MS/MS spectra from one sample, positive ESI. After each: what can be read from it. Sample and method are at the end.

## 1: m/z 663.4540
663.4480:264[C42H64O4P+ precursor] 608.3676:50 607.3912:512[C38H56O4P+ (loss of C4H8)] 551.5031:66 551.4432:87 551.3293:801 520.0896:49 495.3431:147 495.2647:999[C30H40O4P+ (loss of C12H24)] 439.1990:177 437.7672:95 383.1487:112 264.2746:121 145.9576:58
What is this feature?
Tentatively Tris(2,4-di-tert-butylphenyl)phosphate, CC(C)(C)c1ccc(OP(=O)(Oc2ccc(C(C)(C)C)cc2C(C)(C)C)Oc2ccc(C(C)(C)C)cc2C(C)(C)C)c(C(C)(C)C)c1 or a related isomer (C42H63O4P, [M+H]+). A better scan would help confirm this. Confidence 0.54. Retention time: 505 s.
Ranked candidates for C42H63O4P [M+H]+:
- Tris(2,4-di-tert-butylphenyl)phosphate, CC(C)(C)c1ccc(OP(=O)(Oc2ccc(C(C)(C)C)cc2C(C)(C)C)Oc2ccc(C(C)(C)C)cc2C(C)(C)C)c(C(C)(C)C)c1, p=0.29
- none of these, p=0.71

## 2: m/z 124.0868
96.0775:133 42.0332:999[C2H4N+ (loss of C4H6N2)] 41.0355:428
Annotation?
C6H10N3+; most likely C6H9N3 as [M+H]+. No structure assigned. Confidence 0.76. Retention time: 519 s.
Ranked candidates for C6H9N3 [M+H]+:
- 3,3'-Iminobispropanenitrile, N#CCCNCCC#N, p=0.30
- none of these, p=0.70

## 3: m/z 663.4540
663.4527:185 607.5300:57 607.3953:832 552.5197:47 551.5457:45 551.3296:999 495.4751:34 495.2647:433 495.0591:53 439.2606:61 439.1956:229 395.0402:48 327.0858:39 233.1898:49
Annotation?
Ion formula C42H64O4P+; adduct and structure open. A better scan would help confirm this. Retention time: 522 s.

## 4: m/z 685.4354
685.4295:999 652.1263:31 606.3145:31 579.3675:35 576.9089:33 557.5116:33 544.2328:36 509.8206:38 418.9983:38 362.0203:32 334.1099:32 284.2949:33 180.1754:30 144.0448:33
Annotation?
Ion formula C42H63NaO4P+; adduct and structure open. Another ion of the same compound would help confirm this. Retention time: 526 s.

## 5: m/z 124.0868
76.8827:90 61.0482:90 42.0577:104 42.0342:999[C2H4N+ (loss of C4H6N2)]
What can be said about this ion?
C6H10N3+; most likely C6H9N3 as [M+H]+. No structure assigned. Confidence 0.78. Retention time: 529 s.
Ranked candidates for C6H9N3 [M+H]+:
- benzene-1,3,5-triamine, Nc1cc(N)cc(N)c1, p=0.34
- 3,3'-Iminobispropanenitrile, N#CCCNCCC#N, p=0.04
- benzene-1,2,4-triamine, Nc1ccc(N)c(N)c1, p=0.04
- none of these, p=0.58

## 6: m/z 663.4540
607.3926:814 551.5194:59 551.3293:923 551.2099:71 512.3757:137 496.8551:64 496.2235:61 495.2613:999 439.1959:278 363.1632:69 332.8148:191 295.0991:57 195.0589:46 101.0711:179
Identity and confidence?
Ion formula C42H64O4P+; adduct and structure open. A better scan would help confirm this. Retention time: 530 s.

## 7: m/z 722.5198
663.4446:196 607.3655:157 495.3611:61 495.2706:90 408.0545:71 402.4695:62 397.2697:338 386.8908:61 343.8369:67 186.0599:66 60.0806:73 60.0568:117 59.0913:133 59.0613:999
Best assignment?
Neutral losses: C3H9N to 663.4446. Retention time: 541 s.

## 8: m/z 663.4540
607.4969:108 607.3888:468[C38H56O4P+ (loss of C4H8)] 552.3123:82 551.5120:67 551.3250:999[C34H48O4P+ (loss of C8H16)] 495.2614:932 459.7988:60 443.0133:60 439.1985:111 383.1378:122 364.9998:65 327.0727:78 149.1346:70 57.0686:160
Annotation?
[M+H]+ of C42H63O4P, probably Tris(2,4-di-tert-butylphenyl)phosphate, CC(C)(C)c1ccc(OP(=O)(Oc2ccc(C(C)(C)C)cc2C(C)(C)C)Oc2ccc(C(C)(C)C)cc2C(C)(C)C)c(C(C)(C)C)c1. A better scan would help confirm this. Confidence 0.74. Retention time: 547 s.
Ranked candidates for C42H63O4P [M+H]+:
- Tris(2,4-di-tert-butylphenyl)phosphate, CC(C)(C)c1ccc(OP(=O)(Oc2ccc(C(C)(C)C)cc2C(C)(C)C)Oc2ccc(C(C)(C)C)cc2C(C)(C)C)c(C(C)(C)C)c1, p=0.74
- tris(3,5-ditert-butylphenyl) phosphate, CC(C)(C)c1cc(OP(=O)(Oc2cc(C(C)(C)C)cc(C(C)(C)C)c2)Oc2cc(C(C)(C)C)cc(C(C)(C)C)c2)cc(C(C)(C)C)c1, p=0.04
- none of these, p=0.22

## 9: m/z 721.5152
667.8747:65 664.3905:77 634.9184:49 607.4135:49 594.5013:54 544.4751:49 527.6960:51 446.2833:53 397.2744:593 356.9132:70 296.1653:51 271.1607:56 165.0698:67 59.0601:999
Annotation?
Unknown. Retention time: 554 s.

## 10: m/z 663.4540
663.4558:223[C42H64O4P+ precursor] 607.6183:46 607.4767:69 607.3870:686[C38H56O4P+ (loss of C4H8)] 552.3128:59 551.5240:42 551.3248:999[C34H48O4P+ (loss of C8H16)] 496.2983:49 495.4753:41 495.4014:52 495.2661:684[C30H40O4P+ (loss of C12H24)] 439.1938:125 383.1290:34 345.0305:49
What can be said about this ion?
[M+H]+ of C42H63O4P, probably Tris(2,4-di-tert-butylphenyl)phosphate, CC(C)(C)c1ccc(OP(=O)(Oc2ccc(C(C)(C)C)cc2C(C)(C)C)Oc2ccc(C(C)(C)C)cc2C(C)(C)C)c(C(C)(C)C)c1. A better scan would help confirm this. Confidence 0.74. Retention time: 557 s.
Ranked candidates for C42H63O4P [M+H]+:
- Tris(2,4-di-tert-butylphenyl)phosphate, CC(C)(C)c1ccc(OP(=O)(Oc2ccc(C(C)(C)C)cc2C(C)(C)C)Oc2ccc(C(C)(C)C)cc2C(C)(C)C)c(C(C)(C)C)c1, p=0.74
- tris(3,5-ditert-butylphenyl) phosphate, CC(C)(C)c1cc(OP(=O)(Oc2cc(C(C)(C)C)cc(C(C)(C)C)c2)Oc2cc(C(C)(C)C)cc(C(C)(C)C)c2)cc(C(C)(C)C)c1, p=0.04
- none of these, p=0.22

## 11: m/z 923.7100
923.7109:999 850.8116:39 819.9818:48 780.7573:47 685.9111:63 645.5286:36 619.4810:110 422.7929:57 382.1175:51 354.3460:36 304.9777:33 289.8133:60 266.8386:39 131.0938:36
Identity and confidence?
Ion formula C59H96NaO6+; adduct and structure open. Another ion of the same compound would help confirm this. Retention time: 557 s.

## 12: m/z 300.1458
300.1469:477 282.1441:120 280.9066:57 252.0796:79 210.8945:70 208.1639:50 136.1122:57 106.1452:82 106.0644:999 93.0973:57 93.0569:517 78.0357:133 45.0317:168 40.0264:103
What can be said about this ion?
Not annotated. Retention time: 559 s.

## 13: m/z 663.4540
607.9184:43 607.3911:748[C38H56O4P+ (loss of C4H8)] 556.2878:47 551.4938:51 551.3271:999[C34H48O4P+ (loss of C8H16)] 502.4421:101 496.2561:52 495.4197:50 495.2614:707 440.2039:65 439.2079:92 400.8300:73 348.9265:45 57.0759:50
What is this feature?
[M+H]+ of C42H63O4P, probably Tris(2,4-di-tert-butylphenyl)phosphate, CC(C)(C)c1ccc(OP(=O)(Oc2ccc(C(C)(C)C)cc2C(C)(C)C)Oc2ccc(C(C)(C)C)cc2C(C)(C)C)c(C(C)(C)C)c1. A better scan would help confirm this. Confidence 0.74. Retention time: 565 s.
Ranked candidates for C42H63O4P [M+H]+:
- Tris(2,4-di-tert-butylphenyl)phosphate, CC(C)(C)c1ccc(OP(=O)(Oc2ccc(C(C)(C)C)cc2C(C)(C)C)Oc2ccc(C(C)(C)C)cc2C(C)(C)C)c(C(C)(C)C)c1, p=0.74
- tris(3,5-ditert-butylphenyl) phosphate, CC(C)(C)c1cc(OP(=O)(Oc2cc(C(C)(C)C)cc(C(C)(C)C)c2)Oc2cc(C(C)(C)C)cc(C(C)(C)C)c2)cc(C(C)(C)C)c1, p=0.04
- none of these, p=0.22

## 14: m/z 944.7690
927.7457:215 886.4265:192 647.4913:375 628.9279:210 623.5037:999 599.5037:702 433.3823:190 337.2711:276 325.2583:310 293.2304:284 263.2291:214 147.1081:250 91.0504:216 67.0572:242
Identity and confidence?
Ion formula C61H102NO6+; adduct and structure open. Retention time: 567 s.

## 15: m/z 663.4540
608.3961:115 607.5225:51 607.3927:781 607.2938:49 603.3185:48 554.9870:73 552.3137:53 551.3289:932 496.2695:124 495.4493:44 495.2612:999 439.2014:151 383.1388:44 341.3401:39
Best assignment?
Ion formula C42H64O4P+; adduct and structure open. A better scan would help confirm this. Retention time: 572 s.

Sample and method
Source: Rattus norvegicus
Sample metadata: group: pooled sample per diet group; method: lipidomics CSH MS/MS positive; treatment: whole grain + resistant starch; material: plasma
Data set: Metabolomics Workbench ST000343 - GNPS - Modification of metabolites by gut microbiota in response to diet
Keywords: Metabolomics Workbench, ST000343, Case-Control (3 groups)
